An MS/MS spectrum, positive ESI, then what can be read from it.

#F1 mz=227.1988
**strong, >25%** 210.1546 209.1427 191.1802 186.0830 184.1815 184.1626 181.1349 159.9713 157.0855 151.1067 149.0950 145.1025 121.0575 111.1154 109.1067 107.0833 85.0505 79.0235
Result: By mass alone: 111.1154 C8H15+. Observed at 5.5 min.

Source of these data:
Organism or sample type: Homo sapiens
MS platform: maXis
Preparation in this study: Moist swabs (50% ethanol) extracted in ethanol-water 1:1; reverse phase C18 LC, positive electrospray on a maXis Impact HD QTOF; amitriptyline as internal standard.
Sample metadata: material: skin swab, ring finger; extract: ethanol-water (1:1); clinical group: healthy; method: C18 reverse phase, ESI positive, maXis Impact HD
Title: Forensic study, swabs of hands and objects, 80 volunteers.
Tags: Forensic, Objects, Human habitat, Hands, Skin, Swab
Accession: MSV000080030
